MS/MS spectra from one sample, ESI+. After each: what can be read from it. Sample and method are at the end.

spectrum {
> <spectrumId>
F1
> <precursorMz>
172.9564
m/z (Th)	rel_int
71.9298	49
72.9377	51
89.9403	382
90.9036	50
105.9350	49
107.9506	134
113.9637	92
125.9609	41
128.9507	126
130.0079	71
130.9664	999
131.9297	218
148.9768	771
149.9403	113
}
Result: Likely inorganic or metal-containing ion. (p = 0.80). RT 10.5 min.

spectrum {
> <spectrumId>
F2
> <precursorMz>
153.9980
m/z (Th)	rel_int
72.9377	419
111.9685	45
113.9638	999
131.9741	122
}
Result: Likely inorganic or metal-containing ion. (p = 0.80). RT 10.5 min.

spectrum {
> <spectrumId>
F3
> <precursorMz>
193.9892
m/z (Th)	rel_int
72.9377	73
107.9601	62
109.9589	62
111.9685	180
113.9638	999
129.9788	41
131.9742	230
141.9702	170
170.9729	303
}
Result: Likely inorganic or metal-containing ion. (p = 0.80). RT 10.6 min.

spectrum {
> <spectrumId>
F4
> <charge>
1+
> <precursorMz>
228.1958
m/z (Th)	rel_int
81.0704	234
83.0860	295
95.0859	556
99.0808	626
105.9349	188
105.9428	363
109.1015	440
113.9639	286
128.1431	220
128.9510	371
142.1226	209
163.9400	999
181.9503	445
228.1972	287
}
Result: The ion is C13H26NO2+. (p = 0.99). RT 10.6 min.
Fragment ions: m/z 228.1972 precursor; m/z 109.1015 C8H13+; m/z 99.0808 C6H11O+; m/z 95.0859 C7H11+; m/z 83.0860 C6H11+; m/z 81.0704 C6H9+

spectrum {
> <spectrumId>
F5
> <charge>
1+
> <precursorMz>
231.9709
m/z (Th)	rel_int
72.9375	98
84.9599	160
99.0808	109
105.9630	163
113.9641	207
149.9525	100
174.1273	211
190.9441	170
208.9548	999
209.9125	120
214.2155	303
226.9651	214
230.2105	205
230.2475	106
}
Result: Likely iron adduct ion: FeC4H8N4O2S+. A better scan would help confirm this. (p = 0.86). RT 10.6 min.

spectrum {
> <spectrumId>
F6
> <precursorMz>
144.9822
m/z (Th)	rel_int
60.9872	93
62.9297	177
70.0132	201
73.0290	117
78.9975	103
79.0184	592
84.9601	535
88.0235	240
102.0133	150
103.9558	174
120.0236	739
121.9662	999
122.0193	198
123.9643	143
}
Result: Precursor loses C2H4O2 to 84.9601. RT 10.6 min.

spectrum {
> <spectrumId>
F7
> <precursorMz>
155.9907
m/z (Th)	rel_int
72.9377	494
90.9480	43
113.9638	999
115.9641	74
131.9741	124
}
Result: Likely inorganic or metal-containing ion. (p = 0.80). RT 10.6 min.

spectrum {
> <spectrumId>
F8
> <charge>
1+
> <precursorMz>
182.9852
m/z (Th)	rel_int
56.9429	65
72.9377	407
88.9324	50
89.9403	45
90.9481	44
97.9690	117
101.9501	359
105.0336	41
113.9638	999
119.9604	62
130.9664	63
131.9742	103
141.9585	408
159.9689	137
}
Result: Likely inorganic or metal-containing ion. (p = 0.80). RT 10.6 min.

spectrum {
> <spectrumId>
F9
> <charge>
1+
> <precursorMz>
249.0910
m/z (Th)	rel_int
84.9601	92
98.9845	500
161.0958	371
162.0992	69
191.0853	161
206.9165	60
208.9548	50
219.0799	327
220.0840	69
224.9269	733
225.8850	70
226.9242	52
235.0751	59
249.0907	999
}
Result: The ion is C17H13O2+. This ion alone may not settle the call. RT 10.6 min.

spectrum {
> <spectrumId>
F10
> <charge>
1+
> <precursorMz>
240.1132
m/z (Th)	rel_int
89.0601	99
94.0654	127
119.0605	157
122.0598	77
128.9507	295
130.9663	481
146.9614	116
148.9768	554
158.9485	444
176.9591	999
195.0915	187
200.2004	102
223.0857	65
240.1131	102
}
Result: Best ion formula, uncertain: C14H14N3O+. The call may need more than this one scan. Much of the strong signal is not assigned to this ion. RT 10.7 min.

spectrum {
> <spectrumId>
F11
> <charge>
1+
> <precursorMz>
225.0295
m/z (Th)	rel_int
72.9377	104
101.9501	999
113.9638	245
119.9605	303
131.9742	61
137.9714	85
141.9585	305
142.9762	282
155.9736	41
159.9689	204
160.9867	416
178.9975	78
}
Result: Likely inorganic or metal-containing ion. (p = 0.80). RT 10.7 min.

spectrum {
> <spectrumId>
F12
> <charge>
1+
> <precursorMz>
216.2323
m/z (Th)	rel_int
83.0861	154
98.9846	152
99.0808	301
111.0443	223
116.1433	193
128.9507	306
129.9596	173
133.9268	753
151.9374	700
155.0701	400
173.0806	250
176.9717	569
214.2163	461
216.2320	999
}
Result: Best ion formula, uncertain: C13H30NO+. The call may need more than this one scan. Much of the strong signal is not assigned to this ion. RT 10.7 min.

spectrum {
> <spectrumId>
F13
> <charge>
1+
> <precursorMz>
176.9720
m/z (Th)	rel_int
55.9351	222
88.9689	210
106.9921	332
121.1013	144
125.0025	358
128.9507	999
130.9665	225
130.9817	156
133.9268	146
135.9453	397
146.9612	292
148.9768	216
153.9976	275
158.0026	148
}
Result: Likely inorganic or metal-containing ion. (p = 0.65). RT 10.7 min.

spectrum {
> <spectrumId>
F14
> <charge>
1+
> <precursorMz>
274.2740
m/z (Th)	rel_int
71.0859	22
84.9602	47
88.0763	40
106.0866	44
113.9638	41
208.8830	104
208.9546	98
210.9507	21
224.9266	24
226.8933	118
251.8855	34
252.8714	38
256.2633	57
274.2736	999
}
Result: The ion is C16H36NO2+. RT 10.7 min.

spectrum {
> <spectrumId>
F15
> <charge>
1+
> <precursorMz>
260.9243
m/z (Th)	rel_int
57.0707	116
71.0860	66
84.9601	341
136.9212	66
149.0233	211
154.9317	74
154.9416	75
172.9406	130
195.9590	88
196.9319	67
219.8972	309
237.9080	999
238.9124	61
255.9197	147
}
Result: Likely inorganic or metal-containing ion. (p = 0.80). RT 10.7 min.

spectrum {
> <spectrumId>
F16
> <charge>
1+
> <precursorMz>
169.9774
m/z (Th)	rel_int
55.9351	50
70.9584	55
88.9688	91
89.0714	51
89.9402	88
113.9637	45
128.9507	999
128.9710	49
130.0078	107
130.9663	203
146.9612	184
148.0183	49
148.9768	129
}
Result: Likely inorganic or metal-containing ion. (p = 0.80). RT 10.7 min.

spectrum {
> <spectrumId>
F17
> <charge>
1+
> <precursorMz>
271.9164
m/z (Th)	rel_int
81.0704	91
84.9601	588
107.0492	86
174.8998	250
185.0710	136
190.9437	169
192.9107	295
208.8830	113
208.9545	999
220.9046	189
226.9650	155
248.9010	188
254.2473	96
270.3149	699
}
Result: Likely inorganic or metal-containing ion. (p = 0.80). RT 10.7 min.

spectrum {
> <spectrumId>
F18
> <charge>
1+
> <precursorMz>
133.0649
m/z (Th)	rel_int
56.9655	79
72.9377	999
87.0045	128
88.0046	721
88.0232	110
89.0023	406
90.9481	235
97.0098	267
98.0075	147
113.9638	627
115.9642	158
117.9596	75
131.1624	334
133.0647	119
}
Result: Best ion formula, uncertain: C9H9O+. The call may need more than this one scan. Much of the strong signal is not assigned to this ion. RT 10.8 min.

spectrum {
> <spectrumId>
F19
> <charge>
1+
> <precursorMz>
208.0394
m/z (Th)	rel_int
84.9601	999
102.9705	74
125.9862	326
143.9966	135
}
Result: Likely calcium adduct ion: CaC7H10N3O2+. (p = 0.80). RT 10.8 min.

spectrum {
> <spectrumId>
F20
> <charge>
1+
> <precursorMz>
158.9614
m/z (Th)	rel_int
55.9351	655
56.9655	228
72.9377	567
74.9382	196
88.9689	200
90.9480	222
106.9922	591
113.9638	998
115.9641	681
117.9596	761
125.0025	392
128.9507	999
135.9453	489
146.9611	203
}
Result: Likely inorganic or metal-containing ion. (p = 0.80). RT 10.8 min.

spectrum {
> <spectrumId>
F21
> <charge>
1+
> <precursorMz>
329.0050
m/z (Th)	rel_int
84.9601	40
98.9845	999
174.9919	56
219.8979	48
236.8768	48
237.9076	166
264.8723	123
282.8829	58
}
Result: Likely inorganic or metal-containing ion. (p = 0.80). RT 10.8 min.

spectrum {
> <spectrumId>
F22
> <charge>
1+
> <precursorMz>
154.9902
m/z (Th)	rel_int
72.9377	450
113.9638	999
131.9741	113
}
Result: Likely inorganic or metal-containing ion. (p = 0.80). RT 10.8 min.

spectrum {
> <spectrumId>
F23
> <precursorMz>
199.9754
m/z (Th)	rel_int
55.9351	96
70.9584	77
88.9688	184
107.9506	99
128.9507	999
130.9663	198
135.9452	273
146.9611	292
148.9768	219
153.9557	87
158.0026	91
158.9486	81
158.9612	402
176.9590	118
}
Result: Likely inorganic or metal-containing ion. (p = 0.80). RT 10.8 min.

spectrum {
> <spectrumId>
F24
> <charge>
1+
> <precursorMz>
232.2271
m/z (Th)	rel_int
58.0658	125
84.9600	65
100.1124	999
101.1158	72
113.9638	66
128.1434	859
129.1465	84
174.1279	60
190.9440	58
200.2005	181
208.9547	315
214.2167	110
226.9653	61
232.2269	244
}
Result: Best ion formula, uncertain: C13H30NO2+. (p = 0.84). RT 10.9 min.
Fragment ions: m/z 232.2269 precursor; m/z 214.2167 C13H28NO+ loss of H2O; m/z 200.2005 C12H26NO+ loss of CH4O; m/z 128.1434 C8H18N+; m/z 100.1124 C6H14N+; m/z 58.0658 C3H8N+

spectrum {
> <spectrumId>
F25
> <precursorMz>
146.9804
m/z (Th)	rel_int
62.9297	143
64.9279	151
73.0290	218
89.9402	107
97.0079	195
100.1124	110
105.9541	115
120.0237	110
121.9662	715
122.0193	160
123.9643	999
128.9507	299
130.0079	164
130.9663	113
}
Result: Unassigned. RT 10.9 min.

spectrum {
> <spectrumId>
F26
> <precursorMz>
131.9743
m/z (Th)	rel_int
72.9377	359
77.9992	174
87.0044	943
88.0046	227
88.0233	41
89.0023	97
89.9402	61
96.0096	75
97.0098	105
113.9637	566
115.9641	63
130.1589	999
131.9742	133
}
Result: Likely iron adduct ion: FeC2H6NO2+. (p = 0.97). RT 10.9 min.

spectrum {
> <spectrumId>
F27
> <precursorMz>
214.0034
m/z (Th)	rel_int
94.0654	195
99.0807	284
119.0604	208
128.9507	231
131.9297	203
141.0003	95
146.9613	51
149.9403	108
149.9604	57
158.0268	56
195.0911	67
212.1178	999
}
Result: No annotation. RT 10.9 min.

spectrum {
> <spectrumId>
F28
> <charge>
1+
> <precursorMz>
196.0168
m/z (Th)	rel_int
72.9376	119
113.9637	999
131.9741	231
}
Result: Likely inorganic or metal-containing ion. (p = 0.80). RT 10.9 min.

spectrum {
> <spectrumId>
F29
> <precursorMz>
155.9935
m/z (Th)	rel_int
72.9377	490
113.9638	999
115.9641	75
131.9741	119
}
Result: Likely inorganic or metal-containing ion. (p = 0.80). RT 10.9 min.

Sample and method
Organism or sample type: Nelumbo nucifera
MS platform: Q Exactive
Study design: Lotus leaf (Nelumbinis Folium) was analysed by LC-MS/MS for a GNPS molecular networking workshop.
Material: leaf
Method: Q Exactive
Project: Workshop molecular network
Tags: Lotus leaf (Nelumbinis Folium), GNPS
